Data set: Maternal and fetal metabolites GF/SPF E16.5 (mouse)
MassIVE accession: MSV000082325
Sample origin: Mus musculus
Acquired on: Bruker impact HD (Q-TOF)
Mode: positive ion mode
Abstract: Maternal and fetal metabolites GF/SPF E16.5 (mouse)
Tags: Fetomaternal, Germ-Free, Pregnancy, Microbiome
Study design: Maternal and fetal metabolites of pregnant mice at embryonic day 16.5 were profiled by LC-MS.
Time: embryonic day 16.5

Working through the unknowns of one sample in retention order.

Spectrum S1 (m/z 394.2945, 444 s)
	[79.052,1%]
	[81.069,3%] C6H9+
	[85.028,16%] C4H5O2+
	[86.032,1%]
	[88.039,4%] C3H6NO2+
	[93.027,1%]
	[93.071,1%]
	[95.084,3%] C7H11+
	[101.023,1%] C4H5O3+
	[109.100,4%] C8H13+
	[121.101,2%] C9H13+
	[133.099,2%]
	[138.019,3%]
	[144.100,3%] C7H14NO2+
	[150.039,1%]
	[165.125,2%] C11H17O+
	[174.962,1%]
	[187.151,1%]
	[189.159,1%]
	[203.185,1%]
	[211.952,1%]
	[212.941,1%]
	[228.187,1%]
	[230.966,1%]
	[233.189,1%] C16H25O+
	[242.014,1%]
	[269.222,1%] C20H29+
	[279.168,1%]
	[298.914,1%]
	[326.148,1%]
	[328.993,1%]
	[335.232,2%]
	[336.230,1%]
	[379.312,1%]
	[380.281,1%]
	[394.295,100%] precursor
Annotation: Tentative composition C23H40NO4+. Class: Fatty Acyls. (p = 0.90)

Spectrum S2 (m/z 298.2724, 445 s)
	[99.077,7%]
	[117.959,5%]
	[147.969,7%]
	[163.140,8%]
	[175.149,7%]
	[176.152,5%]
	[188.939,5%]
	[194.926,7%]
	[195.888,7%]
	[196.097,7%]
	[199.106,7%]
	[204.020,8%]
	[205.076,6%]
	[207.214,8%]
	[212.995,5%]
	[230.947,7%]
	[232.996,5%]
	[236.900,6%]
	[241.213,8%] C15H29O2+ (loss of C3H7N)
	[250.252,6%] C17H32N+ (loss of CH4O2)
	[259.011,6%]
	[262.257,6%]
	[264.236,6%]
	[279.790,6%]
	[280.262,100%] C18H34NO+ (loss of H2O)
	[281.265,33%]
	[281.911,6%]
	[282.271,6%]
	[296.024,5%]
Annotation: Ion C18H36NO2+, likely [M+H]+ of C18H35NO2; structure open. (p = 0.77)

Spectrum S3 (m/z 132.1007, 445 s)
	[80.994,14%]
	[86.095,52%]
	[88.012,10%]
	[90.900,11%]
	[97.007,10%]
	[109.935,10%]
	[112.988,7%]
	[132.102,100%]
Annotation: Ion C6H14NO2+, likely [M+H]+ of C6H13NO2; structure open.

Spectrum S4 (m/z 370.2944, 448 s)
	[85.027,28%] C4H5O2+
	[86.031,2%]
	[95.084,2%] C7H11+
	[135.113,1%]
	[144.099,2%]
	[311.221,6%] C18H31O4+ (loss of C3H9N)
	[312.224,1%]
	[351.277,1%]
	[368.278,3%]
	[370.294,100%] precursor
Annotation: Tentatively the lipid CAR 14:1 (C21H40NO4, [M]+). (p = 0.57)

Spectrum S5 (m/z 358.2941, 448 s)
	[84.079,2%] C5H10N+
	[85.028,24%] C4H5O2+
	[85.099,1%]
	[99.118,2%] C7H15+
	[107.020,1%]
	[144.001,1%]
	[144.102,4%] C7H14NO2+
	[145.106,1%]
	[197.189,4%] C13H25O+
	[215.197,3%]
	[222.058,1%]
	[236.989,1%]
	[293.182,1%]
	[299.224,9%]
	[300.230,2%]
	[302.853,1%]
	[311.218,2%]
	[317.237,3%]
	[341.653,2%]
	[356.675,1%]
	[358.294,100%] precursor
Annotation: Tentative composition C20H40NO4+. (p = 0.59)

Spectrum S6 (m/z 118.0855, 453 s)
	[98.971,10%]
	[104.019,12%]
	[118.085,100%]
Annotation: Tentative composition C5H12NO2+. This scan alone may not settle the call.

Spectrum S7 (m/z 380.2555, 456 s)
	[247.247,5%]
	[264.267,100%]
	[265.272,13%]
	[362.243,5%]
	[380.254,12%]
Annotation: Ion formula C18H39NO5P+; adduct and structure open.

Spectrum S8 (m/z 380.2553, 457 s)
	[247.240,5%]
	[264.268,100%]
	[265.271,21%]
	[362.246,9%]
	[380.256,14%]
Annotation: Ion formula C18H39NO5P+; adduct and structure open.

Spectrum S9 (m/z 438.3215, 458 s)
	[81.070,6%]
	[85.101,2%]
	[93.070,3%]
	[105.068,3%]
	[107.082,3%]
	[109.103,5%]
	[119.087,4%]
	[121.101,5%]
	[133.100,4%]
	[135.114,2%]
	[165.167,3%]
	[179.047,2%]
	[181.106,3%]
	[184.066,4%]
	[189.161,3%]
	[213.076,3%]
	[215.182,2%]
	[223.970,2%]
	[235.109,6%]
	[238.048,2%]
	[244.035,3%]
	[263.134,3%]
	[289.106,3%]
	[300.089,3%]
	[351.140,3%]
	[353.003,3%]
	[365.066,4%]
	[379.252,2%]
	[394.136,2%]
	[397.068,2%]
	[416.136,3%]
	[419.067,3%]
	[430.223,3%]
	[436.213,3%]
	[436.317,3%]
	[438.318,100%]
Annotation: Tentative composition C25H44NO5+.

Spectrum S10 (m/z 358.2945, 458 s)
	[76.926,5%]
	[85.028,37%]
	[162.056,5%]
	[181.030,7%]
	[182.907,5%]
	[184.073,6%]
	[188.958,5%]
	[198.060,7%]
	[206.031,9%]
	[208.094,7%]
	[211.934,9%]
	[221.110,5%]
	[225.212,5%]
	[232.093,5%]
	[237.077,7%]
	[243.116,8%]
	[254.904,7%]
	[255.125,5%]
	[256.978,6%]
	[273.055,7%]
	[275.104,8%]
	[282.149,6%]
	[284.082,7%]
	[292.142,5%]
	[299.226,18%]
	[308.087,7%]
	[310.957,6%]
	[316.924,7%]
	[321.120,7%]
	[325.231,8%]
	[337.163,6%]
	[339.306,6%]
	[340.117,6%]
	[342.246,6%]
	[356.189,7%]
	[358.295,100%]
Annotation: Ion formula C20H40NO4+; adduct and structure open. This scan alone may not settle the call.

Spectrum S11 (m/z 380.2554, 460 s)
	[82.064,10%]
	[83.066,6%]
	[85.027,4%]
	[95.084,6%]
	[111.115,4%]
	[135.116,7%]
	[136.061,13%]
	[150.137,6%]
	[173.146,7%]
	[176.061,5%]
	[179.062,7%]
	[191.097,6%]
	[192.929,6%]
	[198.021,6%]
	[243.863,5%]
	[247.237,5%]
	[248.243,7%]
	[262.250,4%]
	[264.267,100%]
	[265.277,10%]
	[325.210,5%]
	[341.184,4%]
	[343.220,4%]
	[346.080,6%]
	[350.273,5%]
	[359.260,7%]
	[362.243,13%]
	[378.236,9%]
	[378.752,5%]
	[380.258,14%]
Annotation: Ion formula C18H39NO5P+; adduct and structure open.

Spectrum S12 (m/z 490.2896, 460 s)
	[86.100,3%]
	[104.106,20%] C5H14NO+
	[130.071,1%]
	[146.980,7%] C2H5NaO4P+
	[167.049,1%] C12H7O+
	[184.073,5%]
	[185.079,1%] C9H13O4+
	[280.926,2%]
	[285.241,2%] C17H33O3+
	[336.149,1%]
	[348.956,1%]
	[357.275,2%]
	[379.069,1%]
	[428.060,1%]
	[431.216,34%] C19H37NaO7P+ (loss of C3H9N)
	[432.220,2%]
	[433.205,1%]
	[433.235,2%]
	[447.225,2%]
	[457.742,1%]
	[469.536,1%]
	[487.287,10%]
	[487.784,10%]
	[488.337,1%]
	[490.289,100%] precursor
Annotation: Likely the lipid LPC 14:0 (C22H46NO7P, [M+Na]+). (p = 0.81)

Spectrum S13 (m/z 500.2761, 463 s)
	[117.069,4%] C9H9+
	[119.083,4%]
	[184.073,6%]
	[186.145,6%]
	[311.252,6%]
	[312.257,15%]
	[313.260,6%]
	[328.264,4%] C22H34NO+
	[359.258,100%] C23H35O3+
	[360.262,11%]
	[361.261,10%]
	[500.281,25%]
Annotation: Tentative composition C25H43NO7P+. (p = 0.85)

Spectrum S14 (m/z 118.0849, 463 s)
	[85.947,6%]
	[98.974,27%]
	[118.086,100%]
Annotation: Tentative composition C5H12NO2+. This scan alone may not settle the call.

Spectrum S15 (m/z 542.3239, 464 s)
	[184.073,100%] C5H15NO4P+
	[185.075,5%]
	[542.324,59%] precursor
Annotation: Ion formula C28H49NO7P+; adduct and structure open. Class: Glycerophospholipids. (p = 1.00)

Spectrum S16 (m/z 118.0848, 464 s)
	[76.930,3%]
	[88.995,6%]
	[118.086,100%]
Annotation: Tentative composition C5H12NO2+. This scan alone may not settle the call.
